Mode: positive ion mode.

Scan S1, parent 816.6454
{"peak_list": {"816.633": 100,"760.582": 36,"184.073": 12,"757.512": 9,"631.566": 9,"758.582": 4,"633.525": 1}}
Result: Ion C46H91NO8P+, likely [M+H]+ of C46H90NO8P; structure open. Likely class: Glycerophospholipids. Observed at 6.8 min.
Peak formulas, by exact mass: 760.582: C42H83NO8P+ loss of C4H8; 631.566: C41H75O4+ loss of C5H16NO4P; 184.073: C5H15NO4P+

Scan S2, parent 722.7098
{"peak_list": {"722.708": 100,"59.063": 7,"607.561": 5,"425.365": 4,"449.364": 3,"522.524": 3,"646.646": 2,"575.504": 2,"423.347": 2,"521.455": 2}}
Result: Not annotated. Observed at 9.1 min.

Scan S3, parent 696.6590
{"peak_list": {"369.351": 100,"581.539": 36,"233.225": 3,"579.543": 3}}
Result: Tentatively the lipid CE 20:1 (C47H82O2, [M+NH4]+). Observed at 11.3 min.
Peak formulas, by exact mass: 369.351: C27H45+

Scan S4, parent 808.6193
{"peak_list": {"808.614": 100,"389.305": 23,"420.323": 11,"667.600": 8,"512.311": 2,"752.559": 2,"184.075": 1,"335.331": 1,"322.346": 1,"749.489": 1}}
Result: Losses from the precursor: C2H8NO4P to 667.600. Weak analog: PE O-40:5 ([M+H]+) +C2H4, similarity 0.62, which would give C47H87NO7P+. Observed at 8.1 min.

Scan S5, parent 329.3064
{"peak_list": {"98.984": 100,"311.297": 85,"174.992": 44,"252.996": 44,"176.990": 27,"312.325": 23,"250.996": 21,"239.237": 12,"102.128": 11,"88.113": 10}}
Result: Ion C20H41O3+, likely [M+H]+ of C20H40O3; structure open. Observed at 3.9 min.

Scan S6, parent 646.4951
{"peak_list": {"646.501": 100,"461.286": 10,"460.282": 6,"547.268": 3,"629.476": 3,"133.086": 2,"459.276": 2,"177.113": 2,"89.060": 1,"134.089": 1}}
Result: Fragments with one fitting formula: 89.060 C4H9O2+. Observed at 1.5 min.

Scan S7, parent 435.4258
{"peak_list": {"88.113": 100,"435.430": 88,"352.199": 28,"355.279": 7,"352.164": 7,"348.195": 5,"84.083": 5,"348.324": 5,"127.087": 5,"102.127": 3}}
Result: Tentative composition C28H55N2O+. This scan alone may not settle the call. Observed at 15.4 min.
Peak formulas, by exact mass: 435.430: precursor; 348.324: C23H42NO+ loss of C5H13N; 127.087: C6H11N2O+; 88.113: C5H14N+

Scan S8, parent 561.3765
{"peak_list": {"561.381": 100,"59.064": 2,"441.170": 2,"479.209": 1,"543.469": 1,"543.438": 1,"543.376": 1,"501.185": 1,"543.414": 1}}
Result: Tentative composition C28H58KO8+. Another ion of the same compound would help confirm this. Observed at 2.4 min.

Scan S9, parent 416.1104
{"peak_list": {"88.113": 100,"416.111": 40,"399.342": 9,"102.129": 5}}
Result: Fragments with one fitting formula: 102.129 C6H16N+, 88.113 C5H14N+. Formula candidates: C17H23NO9P+ (43% of fragment height); C24H18NO6+ (43% of fragment height). Observed at 14.0 min.

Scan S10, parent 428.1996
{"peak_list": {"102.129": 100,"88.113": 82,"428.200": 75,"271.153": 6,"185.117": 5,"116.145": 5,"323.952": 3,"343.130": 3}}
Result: Fragments with one fitting formula: 102.129 C6H16N+, 88.113 C5H14N+. Observed at 13.6 min.

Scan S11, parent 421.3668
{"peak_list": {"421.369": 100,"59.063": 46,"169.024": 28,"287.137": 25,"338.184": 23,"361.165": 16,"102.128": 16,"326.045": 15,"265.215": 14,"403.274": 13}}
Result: Fragments with one fitting formula: 169.024 C6H5N2O4+, 102.128 C6H16N+. Observed at 1.7 min.

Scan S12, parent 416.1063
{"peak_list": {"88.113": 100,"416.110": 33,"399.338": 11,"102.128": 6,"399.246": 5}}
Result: Fragments with one fitting formula: 102.128 C6H16N+, 88.113 C5H14N+. Observed at 13.8 min.

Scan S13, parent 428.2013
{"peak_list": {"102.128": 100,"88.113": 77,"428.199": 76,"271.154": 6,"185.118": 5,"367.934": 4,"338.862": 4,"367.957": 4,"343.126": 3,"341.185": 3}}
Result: Fragments with one fitting formula: 102.128 C6H16N+, 88.113 C5H14N+. Formula candidates: C19H30N3O8+ (57% of fragment height). Observed at 15.2 min.

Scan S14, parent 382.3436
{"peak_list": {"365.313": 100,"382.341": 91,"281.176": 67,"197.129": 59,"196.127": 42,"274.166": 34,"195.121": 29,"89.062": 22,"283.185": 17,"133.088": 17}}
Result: Tentative composition C20H46NO5+. The selected precursor is its M+2 isotope peak. Observed at 1.8 min.

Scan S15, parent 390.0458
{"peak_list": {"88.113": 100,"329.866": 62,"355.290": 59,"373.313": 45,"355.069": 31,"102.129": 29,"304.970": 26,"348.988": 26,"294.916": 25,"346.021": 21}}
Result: Fragments with one fitting formula: 102.129 C6H16N+, 88.113 C5H14N+. Observed at 15.0 min.

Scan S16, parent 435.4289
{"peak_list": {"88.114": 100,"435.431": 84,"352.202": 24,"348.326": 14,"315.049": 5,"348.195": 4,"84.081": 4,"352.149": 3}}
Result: Tentative composition C28H55N2O+. Observed at 17.6 min.
Peak formulas, by exact mass: 435.431: precursor; 348.326: C23H42NO+ loss of C5H13N; 88.114: C5H14N+

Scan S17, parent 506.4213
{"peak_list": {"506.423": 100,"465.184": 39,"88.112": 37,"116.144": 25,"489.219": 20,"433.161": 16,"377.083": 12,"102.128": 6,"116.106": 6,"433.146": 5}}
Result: Fragments with one fitting formula: 116.144 C7H18N+, 102.128 C6H16N+, 88.112 C5H14N+. Observed at 4.4 min.

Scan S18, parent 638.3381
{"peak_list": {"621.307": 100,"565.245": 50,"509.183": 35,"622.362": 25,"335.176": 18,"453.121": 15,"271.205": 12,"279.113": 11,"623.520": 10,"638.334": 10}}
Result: Tentative composition C33H54NO7P2+. Observed at 4.7 min.
Peak formulas, by exact mass: 638.334: precursor; 621.307: C33H51O7P2+ loss of NH3; 565.245: C29H43O7P2+ loss of C4H11N; 509.183: C25H35O7P2+ loss of C8H19N; 453.121: C21H27O7P2+ loss of C12H27N; 271.205: C19H27O+
Possible structures for C33H50O7P2 [M+NH4]+ (probability): CC(C)(C)c1ccc(OP2OCC3(CO2)COP(=O)(Oc2ccc(C(C)(C)C)cc2C(C)(C)C)OC3)c(C(C)(C)C)c1 0.39; not listed 0.61

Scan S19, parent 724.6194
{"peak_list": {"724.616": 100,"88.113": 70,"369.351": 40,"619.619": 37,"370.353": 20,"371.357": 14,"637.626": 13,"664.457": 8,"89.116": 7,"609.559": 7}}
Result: Fragments with one fitting formula: 88.113 C5H14N+. Formula candidates: C47H82NO4+ (70% of fragment height). Observed at 8.7 min.

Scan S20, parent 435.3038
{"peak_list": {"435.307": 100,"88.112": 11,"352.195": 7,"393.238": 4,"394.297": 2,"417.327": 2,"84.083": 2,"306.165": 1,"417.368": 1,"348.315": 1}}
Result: Fragments with one fitting formula: 88.112 C5H14N+. Observed at 4.1 min.

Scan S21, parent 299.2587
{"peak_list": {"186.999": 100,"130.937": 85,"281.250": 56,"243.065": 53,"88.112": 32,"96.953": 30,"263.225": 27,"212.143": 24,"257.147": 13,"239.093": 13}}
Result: Tentative composition C18H35O3+. The call may need more than this one scan. Some main peaks are unassigned, so the spectrum may be mixed. Observed at 3.1 min.

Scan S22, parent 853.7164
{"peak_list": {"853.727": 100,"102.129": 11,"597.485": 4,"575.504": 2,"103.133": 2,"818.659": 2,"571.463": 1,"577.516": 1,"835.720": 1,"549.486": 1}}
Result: Composition C53H98NaO6+; not identified further. Observed at 10.0 min.

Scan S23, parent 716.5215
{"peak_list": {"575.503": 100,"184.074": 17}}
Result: Tentative composition C39H75NO8P+. Observed at 6.3 min.
Peak formulas, by exact mass: 575.503: C37H67O4+ loss of C2H8NO4P; 184.074: C5H15NO4P+

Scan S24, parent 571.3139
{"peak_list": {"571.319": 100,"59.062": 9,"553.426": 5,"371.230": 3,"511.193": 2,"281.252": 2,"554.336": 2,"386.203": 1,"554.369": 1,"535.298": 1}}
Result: Composition C28H53KO7P+; not identified further. Another ion of the same compound would help confirm this. Observed at 2.4 min.

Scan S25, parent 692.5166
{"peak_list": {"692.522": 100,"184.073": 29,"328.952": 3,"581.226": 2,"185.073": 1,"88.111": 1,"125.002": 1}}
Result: Likely the lipid PC 29:0 (C37H74NO8P, [M+H]+). This scan alone may not settle the call. Observed at 5.5 min.
Peak formulas, by exact mass: 692.522: precursor; 184.073: C5H15NO4P+

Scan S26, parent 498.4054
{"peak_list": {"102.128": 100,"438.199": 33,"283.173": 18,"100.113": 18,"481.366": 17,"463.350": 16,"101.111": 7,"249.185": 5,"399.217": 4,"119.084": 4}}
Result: Fragments with one fitting formula: 102.128 C6H16N+, 100.113 C6H14N+. Observed at 0.9 min.

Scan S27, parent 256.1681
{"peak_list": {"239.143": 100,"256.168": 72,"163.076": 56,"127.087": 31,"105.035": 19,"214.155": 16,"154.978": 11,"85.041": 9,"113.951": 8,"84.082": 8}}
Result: Losses from the precursor: NH3 to 239.143. Fragments with one fitting formula: 85.041 C3H5N2O+, 84.082 C5H10N+. Observed at 16.0 min.

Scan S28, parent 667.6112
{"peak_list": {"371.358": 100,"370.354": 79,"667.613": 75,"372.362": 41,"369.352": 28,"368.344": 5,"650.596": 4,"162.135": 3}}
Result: Formula candidates: C44H79N2O2+ (78% of fragment height). Observed at 10.5 min.

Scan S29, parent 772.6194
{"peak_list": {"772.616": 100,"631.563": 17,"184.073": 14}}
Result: Ion C44H87NO7P+, likely [M+H]+ of C44H86NO7P; structure open. Likely class: Glycerophospholipids. Observed at 7.5 min.
Peak formulas, by exact mass: 772.616: precursor; 184.073: C5H15NO4P+

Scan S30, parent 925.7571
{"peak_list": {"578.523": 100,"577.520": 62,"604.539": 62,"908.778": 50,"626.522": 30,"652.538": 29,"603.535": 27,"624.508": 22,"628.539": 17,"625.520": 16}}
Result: Tentative composition C57H106KO6+. Observed at 10.4 min.
Peak formulas, by exact mass: 625.520: C36H74KO5+; 603.535: C39H71O4+; 577.520: C37H69O4+

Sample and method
Species: Homo sapiens
This injection: treatment: peak exercise; material: plasma; clinical group: healthy control; method: reversed-phase LC-MS, positive mode, QTOF
Title: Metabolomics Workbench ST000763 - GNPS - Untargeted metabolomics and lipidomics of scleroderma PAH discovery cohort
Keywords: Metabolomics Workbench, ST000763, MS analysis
